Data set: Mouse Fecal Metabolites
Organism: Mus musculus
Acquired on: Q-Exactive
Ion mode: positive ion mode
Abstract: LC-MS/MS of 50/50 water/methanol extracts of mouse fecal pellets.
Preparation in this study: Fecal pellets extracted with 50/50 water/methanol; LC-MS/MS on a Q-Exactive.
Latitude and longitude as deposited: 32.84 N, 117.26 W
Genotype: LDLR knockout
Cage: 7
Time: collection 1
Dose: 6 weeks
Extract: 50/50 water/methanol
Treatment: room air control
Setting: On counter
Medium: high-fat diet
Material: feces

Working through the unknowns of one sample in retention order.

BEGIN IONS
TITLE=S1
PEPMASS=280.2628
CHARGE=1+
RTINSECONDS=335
57.0703 332 C4H9+
67.0545 487 C5H7+
69.0702 745 C5H9+
81.0700 920 C6H9+
83.0856 724 C6H11+
95.0855 999 C7H11+
97.1012 632 C7H13+
109.1012 712 C8H13+
121.1012 334 C9H13+
123.1169 388 C9H15+
133.1013 320 C10H13+
245.2260 526 C18H29+ loss of H2O + NH3
263.2364 580 C18H31O+ loss of NH3
280.2628 646 C18H34NO+ (precursor)
END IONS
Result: A weak lead: FA 18:2 amide, C18H33NO, [M+H]+. Confidence 0.66.

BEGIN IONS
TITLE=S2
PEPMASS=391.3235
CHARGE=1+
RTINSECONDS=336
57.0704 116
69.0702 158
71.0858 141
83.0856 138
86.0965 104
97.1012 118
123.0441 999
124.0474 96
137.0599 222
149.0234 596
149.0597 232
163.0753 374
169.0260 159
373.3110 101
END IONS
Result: Small ions: 97.1012 C7H13+, 86.0965 C5H12N+, 83.0856 C6H11+, 71.0858 C5H11+, 69.0702 C5H9+, 57.0704 C4H9+.

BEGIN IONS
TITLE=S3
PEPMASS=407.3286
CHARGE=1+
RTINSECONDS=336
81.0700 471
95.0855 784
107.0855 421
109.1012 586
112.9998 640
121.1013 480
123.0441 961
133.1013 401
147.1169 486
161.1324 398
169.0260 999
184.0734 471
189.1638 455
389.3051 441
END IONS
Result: Small ions: 161.1324 C12H17+, 147.1169 C11H15+, 133.1013 C10H13+, 121.1013 C9H13+, 109.1012 C8H13+, 107.0855 C8H11+, 95.0855 C7H11+, 81.0700 C6H9+.

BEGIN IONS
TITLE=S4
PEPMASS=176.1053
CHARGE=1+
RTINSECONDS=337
58.0656 118 C3H8N+
82.0526 999
94.0525 227
95.0603 481
108.0682 210
119.0493 285 C8H7O+ loss of C3H7N
120.0557 133
121.1012 169 C9H13+ loss of C2HNO
134.0715 543
135.0685 147
135.0793 867 C9H11O+ loss of C2H3N
136.0879 134
161.0821 205
176.1058 932 C11H14NO+ (precursor)
END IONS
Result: Best ion formula, uncertain: C11H14NO+. A better scan would help confirm this. Confidence 0.67.

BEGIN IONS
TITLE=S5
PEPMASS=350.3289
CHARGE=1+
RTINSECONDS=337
57.0703 300 C4H9+
62.0604 158
67.0545 68 C5H7+
69.0701 63 C5H9+
71.0858 274 C5H11+
81.0700 134 C6H9+
85.1012 185 C6H13+
89.0597 797
95.0855 99 C7H11+
109.1012 86 C8H13+
133.0861 151
151.0965 999 C6H15O4+
152.0998 81
264.2680 65 C18H34N+ loss of CH10O4
END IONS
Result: Tentatively 2-[2-(2-tridecoxyethoxy)ethoxy]ethanol, CCCCCCCCCCCCCOCCOCCOCCO or a related isomer (C19H40O4, [M+NH4]+). Likely class: Organooxygen compounds. Confidence 0.55.
Structure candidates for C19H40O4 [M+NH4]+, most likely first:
2-[2-(2-tridecoxyethoxy)ethoxy]ethanol, CCCCCCCCCCCCCOCCOCCOCCO (0.55)
2-[2-[2-(11-methyldodecoxy)ethoxy]ethoxy]ethanol, CC(C)CCCCCCCCCCOCCOCCOCCO (0.07)
not listed (0.38)

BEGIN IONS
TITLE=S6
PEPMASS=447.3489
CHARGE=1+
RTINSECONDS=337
136.0759 250
150.0676 252
151.0754 999 C9H11O2+
152.0832 117
165.0547 138 C9H9O3+
177.0911 74 C11H13O2+
182.0813 223
191.1066 345 C12H15O2+
278.1738 127
412.3331 226
430.3443 897
431.2770 161
431.3553 184
433.2490 81
END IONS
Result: Likely formula C28H46O4 ([M+H]+, ion C28H47O4+). Confidence 0.83.
Structure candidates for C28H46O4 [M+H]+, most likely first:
13'-Carboxy-gamma-tocopherol, Cc1c(O)cc2c(c1C)OC(C)(CCCC(C)CCCC(C)CCCC(C)C(=O)O)CC2 (0.48)
COc1cc(C)c2c(c1)CCC(C)(CCCC(C)CCCC(C)CCCC(C)C(=O)O)O2 (0.06)
not listed (0.46)

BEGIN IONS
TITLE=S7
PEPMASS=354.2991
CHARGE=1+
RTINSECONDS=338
67.0546 177 C5H7+
69.0701 177 C5H9+
72.0810 238 C4H10N+
81.0700 277 C6H9+
83.0856 176 C6H11+
90.0549 999 C3H8NO2+
95.0855 260 C7H11+
107.0855 170 C8H11+
115.0867 331
121.1012 172 C9H13+
151.1119 183 C10H15O+
277.2156 917 C18H29O2+ loss of C3H11NO
278.2191 228
309.2412 266 C19H33O3+ loss of C2H7N
END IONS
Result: Likely formula C21H39NO3 ([M+H]+, ion C21H40NO3+). Confidence 0.97.

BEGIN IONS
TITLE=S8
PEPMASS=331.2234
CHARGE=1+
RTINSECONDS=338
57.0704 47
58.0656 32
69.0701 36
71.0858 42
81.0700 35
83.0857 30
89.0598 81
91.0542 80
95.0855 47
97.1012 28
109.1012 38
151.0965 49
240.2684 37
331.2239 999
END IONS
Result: Small ions: 109.1012 C8H13+, 97.1012 C7H13+, 95.0855 C7H11+, 91.0542 C7H7+, 89.0598 C4H9O2+, 83.0857 C6H11+, 81.0700 C6H9+, 71.0858 C5H11+, 69.0701 C5H9+, 58.0656 C3H8N+, 57.0704 C4H9+.

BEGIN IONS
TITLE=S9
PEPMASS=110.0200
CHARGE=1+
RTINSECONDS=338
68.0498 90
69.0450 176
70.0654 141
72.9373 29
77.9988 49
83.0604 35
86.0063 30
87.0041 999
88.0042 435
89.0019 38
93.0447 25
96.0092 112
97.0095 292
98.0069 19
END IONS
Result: Likely magnesium adduct ion: MgC2H4N3O+. A better scan would help confirm this. Confidence 0.89.

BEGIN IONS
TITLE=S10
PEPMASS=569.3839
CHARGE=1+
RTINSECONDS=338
89.0596 392
95.0855 279 C7H11+
127.0391 999 C6H7O3+
133.0861 245
145.0497 237 C6H9O4+
147.1170 243 C11H15+
173.1326 280 C13H17+
175.1481 226 C13H19+
177.1639 288 C13H21+
189.1639 368 C14H21+
203.1432 305 C14H19O+
203.1797 273 C15H23+
231.1739 215 C16H23O+
407.3303 332 C29H43O+
END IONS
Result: Best ion formula, uncertain: C35H53O6+. Confidence 0.74.

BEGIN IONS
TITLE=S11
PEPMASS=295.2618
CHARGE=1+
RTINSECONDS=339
57.0703 399 C4H9+
67.0545 437 C5H7+
69.0702 999 C5H9+
81.0700 909 C6H9+
83.0856 996 C6H11+
95.0855 914 C7H11+
97.1012 921 C7H13+
109.1012 637 C8H13+
111.1168 391 C8H15+
121.1012 452 C9H13+
133.1013 456 C10H13+
135.1170 375 C10H15+
245.2260 929 C18H29+ loss of CH6O2
263.2363 690 C18H31O+ loss of CH4O
END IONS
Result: A weak lead: FA 18:1;O methyl ester, C19H36O3, [M+H-H2O]+. Confidence 0.66.

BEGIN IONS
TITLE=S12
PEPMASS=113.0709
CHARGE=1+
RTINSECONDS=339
54.0343 152 C3H4N+ loss of C2H5NO
70.0290 142 C3H4NO+ loss of C2H5N
70.0654 309 C4H8N+ loss of HNCO
71.0293 91
71.0606 153 C3H7N2+ loss of C2H2O
72.0810 109
72.9373 104
83.0605 999 C4H7N2+ loss of CH2O
89.0019 140
95.0603 102 C5H7N2+ loss of H2O
96.0079 87
96.0807 168
98.0072 98
113.0711 109 C5H9N2O+ (precursor)
END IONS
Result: Likely formula C5H8N2O ([M+H]+, ion C5H9N2O+). Confidence 0.77.

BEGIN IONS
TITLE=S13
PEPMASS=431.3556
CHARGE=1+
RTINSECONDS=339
69.0701 42 C5H9+
81.0701 39
95.0855 45 C7H11+
105.0700 92 C8H9+
109.1013 34
119.0856 165 C9H11+
134.9818 26
135.0806 66 C9H11O+
151.0754 999 C9H11O2+
152.0787 115
166.0534 35
191.1064 28
208.0970 33
431.3620 270
END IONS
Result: Best ion formula, uncertain: C28H47O3+. A better scan would help confirm this. Confidence 0.78.

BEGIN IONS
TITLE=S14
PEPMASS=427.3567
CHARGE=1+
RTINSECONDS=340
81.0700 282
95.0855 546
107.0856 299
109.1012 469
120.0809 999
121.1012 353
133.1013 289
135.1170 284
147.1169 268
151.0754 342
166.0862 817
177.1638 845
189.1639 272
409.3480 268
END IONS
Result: Neutral losses: H2O to 409.3480. Small ions: 147.1169 C11H15+, 135.1170 C10H15+, 133.1013 C10H13+, 121.1012 C9H13+, 120.0809 C8H10N+, 109.1012 C8H13+, 107.0856 C8H11+, 95.0855 C7H11+, 81.0700 C6H9+.

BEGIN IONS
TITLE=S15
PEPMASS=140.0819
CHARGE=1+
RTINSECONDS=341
58.0292 113 C2H4NO+ loss of C4H6N2
70.0654 59 C4H8N+ loss of C2H2N2O
72.9373 65
95.0604 59 C5H7N2+ loss of CH3NO
97.0761 74 C5H9N2+ loss of HNCO
98.0713 999 C4H8N3+ loss of C2H2O
99.0553 215 C4H7N2O+ loss of C2H3N
100.0505 60 C3H6N3O+ loss of C3H4
113.9637 177
116.9720 230
118.9675 84
122.0714 540 C6H8N3+ loss of H2O
131.9744 95
140.0820 488 C6H10N3O+ (precursor)
END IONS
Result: Likely formula C6H9N3O ([M+H]+, ion C6H10N3O+). Confidence 0.85.

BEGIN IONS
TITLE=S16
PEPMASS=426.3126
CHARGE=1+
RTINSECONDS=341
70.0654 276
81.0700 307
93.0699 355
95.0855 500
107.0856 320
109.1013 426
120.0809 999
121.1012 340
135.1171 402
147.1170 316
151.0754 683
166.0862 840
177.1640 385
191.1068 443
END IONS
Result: Small ions: 147.1170 C11H15+, 135.1171 C10H15+, 121.1012 C9H13+, 120.0809 C8H10N+, 109.1013 C8H13+, 107.0856 C8H11+, 95.0855 C7H11+, 93.0699 C7H9+, 81.0700 C6H9+, 70.0654 C4H8N+. Ranked ion formulas (unconfirmed): C24H45NO3P+, score 0.11.

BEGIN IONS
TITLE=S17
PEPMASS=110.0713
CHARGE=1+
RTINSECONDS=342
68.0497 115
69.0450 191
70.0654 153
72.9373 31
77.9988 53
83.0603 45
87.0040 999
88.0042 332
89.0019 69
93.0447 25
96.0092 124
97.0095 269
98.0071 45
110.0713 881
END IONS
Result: Composition C5H8N3+; not identified further. A better scan would help confirm this. Much of the strong signal is not assigned to this ion.

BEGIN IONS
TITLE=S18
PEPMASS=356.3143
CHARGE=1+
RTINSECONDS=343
57.0703 434 C4H9+
69.0702 489 C5H9+
72.0810 611 C4H10N+
81.0699 650 C6H9+
83.0855 671 C6H11+
86.0965 377 C5H12N+
95.0855 690 C7H11+
97.1012 609 C7H13+
109.1012 494 C8H13+
118.0863 446 C5H12NO2+
121.1013 399 C9H13+
135.1171 447 C10H15+
321.3145 337
338.3408 999
END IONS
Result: Likely formula C21H41NO3 ([M+H]+, ion C21H42NO3+). Confidence 0.87.

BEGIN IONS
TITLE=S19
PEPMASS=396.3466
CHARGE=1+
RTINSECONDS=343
69.0701 114 C5H9+
71.0858 442 C5H11+
81.0699 111 C6H9+
83.0857 96 C6H11+
86.0965 184 C5H12N+
88.1121 999 C5H14N+
95.0855 120 C7H11+
121.1012 153 C9H13+
135.1169 114 C10H15+
258.2213 147
276.2315 390
364.3207 597 C23H42NO2+ loss of CH4O
365.3241 177
396.3508 81 C24H46NO3+ (precursor)
END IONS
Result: Likely formula C24H45NO3 ([M+H]+, ion C24H46NO3+). Confidence 0.89.

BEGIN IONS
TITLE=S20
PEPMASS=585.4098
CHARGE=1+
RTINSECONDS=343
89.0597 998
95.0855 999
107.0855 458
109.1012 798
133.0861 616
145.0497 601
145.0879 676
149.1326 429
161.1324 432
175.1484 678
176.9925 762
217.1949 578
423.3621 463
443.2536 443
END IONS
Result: Small ions: 161.1324 C12H17+, 149.1326 C11H17+, 109.1012 C8H13+, 107.0855 C8H11+, 95.0855 C7H11+, 89.0597 C4H9O2+. Ranked ion formulas (unconfirmed): C31H57N2O8+, score 0.19.

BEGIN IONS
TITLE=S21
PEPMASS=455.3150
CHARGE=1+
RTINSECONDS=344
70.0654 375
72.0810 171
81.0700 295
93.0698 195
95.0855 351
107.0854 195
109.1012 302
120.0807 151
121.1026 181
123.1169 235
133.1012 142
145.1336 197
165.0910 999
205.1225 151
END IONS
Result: Small ions: 133.1012 C10H13+, 123.1169 C9H15+, 120.0807 C8H10N+, 109.1012 C8H13+, 107.0854 C8H11+, 95.0855 C7H11+, 93.0698 C7H9+, 81.0700 C6H9+, 72.0810 C4H10N+, 70.0654 C4H8N+.

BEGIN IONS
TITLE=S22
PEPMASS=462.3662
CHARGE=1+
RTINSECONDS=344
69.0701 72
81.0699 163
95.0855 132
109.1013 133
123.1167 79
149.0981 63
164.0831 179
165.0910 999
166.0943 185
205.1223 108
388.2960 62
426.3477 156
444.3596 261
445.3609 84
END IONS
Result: Likely formula C29H48O4 ([M+H]+, ion C29H49O4+). Likely class: Prenol lipids. The selected precursor is its M+1 isotope peak. Confidence 0.86.

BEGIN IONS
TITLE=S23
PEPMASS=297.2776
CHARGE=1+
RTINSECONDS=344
57.0703 683 C4H9+
69.0701 999 C5H9+
71.0857 528 C5H11+
81.0699 793 C6H9+
83.0855 940 C6H11+
95.0854 907 C7H11+
97.1011 891 C7H13+
107.0855 516 C8H11+
109.1012 538 C8H13+
121.1012 845 C9H13+
135.1169 906 C10H15+
149.1324 618 C11H17+
247.2415 868 C18H31+ loss of CH6O2
265.2519 534 C18H33O+ loss of CH4O
END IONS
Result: A weak lead: FA 18:1 methyl ester, C19H36O2, [M+H]+. Confidence 0.65.

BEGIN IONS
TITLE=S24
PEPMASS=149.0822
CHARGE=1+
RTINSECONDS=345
67.0294 999 C3H3N2+ loss of C4H6N2
68.0327 39
68.0497 40
81.0448 24
91.0541 35
107.0604 65 C6H7N2+ loss of CH2N2
108.0562 43 C5H6N3+ loss of C2H3N
108.0683 113
109.0763 79 C6H9N2+ loss of CN2
110.0715 45 C5H8N3+ loss of C2HN
110.0839 25
111.0792 61
122.0714 65 C6H8N3+ loss of HCN
149.0821 124 C7H9N4+ (precursor)
END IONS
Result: Likely formula C7H8N4 ([M+H]+, ion C7H9N4+). Confidence 0.80.
Structure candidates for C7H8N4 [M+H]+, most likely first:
(2,6-dimethylpyrimidin-4-yl)cyanamide, Cc1cc(NC#N)nc(C)n1 (0.40)
(4,6-Dimethylpyrimidin-2-yl)cyanamide, Cc1cc(C)nc(NC#N)n1 (0.14)
5,7-dimethyl-[1,2,4]triazolo[1,5-a]pyrimidine, Cc1cc(C)n2ncnc2n1 (0.10)
not listed (0.36)

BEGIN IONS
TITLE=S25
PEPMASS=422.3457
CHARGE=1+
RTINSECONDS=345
57.0703 471 C4H9+
71.0858 474 C5H11+
73.0286 825 C3H5O2+
81.0700 129 C6H9+
85.1012 325 C6H13+
89.0597 999
95.0855 162 C7H11+
109.1025 120 C8H13+
133.0861 495
144.0810 151
151.0759 115 C9H11O2+
195.1229 986 C8H19O5+
223.1177 145 C9H19O6+
377.3256 129 C21H45O5+ loss of CH3NO
END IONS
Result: Likely formula C22H44O6 ([M+NH4]+, ion C22H48NO6+). Likely class: Carboxylic acids and derivatives. Confidence 0.89.
Structure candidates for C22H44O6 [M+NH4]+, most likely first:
CCCCCCCCCCCCCOCCOCCOCCOCCOC=O (in silico) (0.20)
not listed (0.80)

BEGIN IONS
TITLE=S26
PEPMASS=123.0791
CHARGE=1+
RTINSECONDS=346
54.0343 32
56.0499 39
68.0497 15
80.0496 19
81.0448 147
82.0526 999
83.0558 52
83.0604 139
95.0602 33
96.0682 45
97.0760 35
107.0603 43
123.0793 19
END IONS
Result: Small ions: 83.0604 C4H7N2+, 81.0448 C4H5N2+.

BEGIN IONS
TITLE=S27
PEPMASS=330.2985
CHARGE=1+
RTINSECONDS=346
57.0703 339 C4H9+
69.0702 270 C5H9+
71.0858 341 C5H11+
81.0700 367 C6H9+
83.0856 329 C6H11+
95.0855 324 C7H11+
97.1012 394 C7H13+
109.1013 243 C8H13+
123.1168 237 C9H15+
141.1294 397
245.2257 289 C18H29+ loss of CH11NO3
263.2364 304 C18H31O+ loss of CH9NO2
299.2570 999 C18H35O3+ loss of CH5N
300.2609 280
END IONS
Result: Likely formula C19H36O3 ([M+NH4]+, ion C19H40NO3+). Confidence 0.88.

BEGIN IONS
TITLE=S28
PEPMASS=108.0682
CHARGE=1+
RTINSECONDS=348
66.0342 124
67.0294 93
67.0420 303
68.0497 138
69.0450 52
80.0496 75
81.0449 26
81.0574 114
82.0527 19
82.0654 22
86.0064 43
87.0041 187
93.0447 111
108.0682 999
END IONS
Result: Neutral losses: HCN to 81.0574. Small ions: 81.0449 C4H5N2+, 80.0496 C5H6N+, 69.0450 C3H5N2+, 68.0497 C4H6N+, 67.0294 C3H3N2+, 66.0342 C4H4N+.

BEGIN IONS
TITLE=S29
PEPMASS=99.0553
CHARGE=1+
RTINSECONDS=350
55.0547 78
56.0500 304 C3H6N+ loss of HNCO
57.0452 192 C2H5N2+ loss of C2H2O
58.0292 120 C2H4NO+ loss of C2H3N
58.0530 268
58.0656 114
59.0608 182
72.0447 716 C3H6NO+ loss of HCN
72.0685 288
72.0811 80
81.0449 165 C4H5N2+ loss of H2O
82.0653 435
85.0397 202 C3H5N2O+ loss of CH2
99.0553 999 C4H7N2O+ (precursor)
END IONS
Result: Likely formula C4H6N2O ([M+H]+, ion C4H7N2O+). Confidence 0.90.
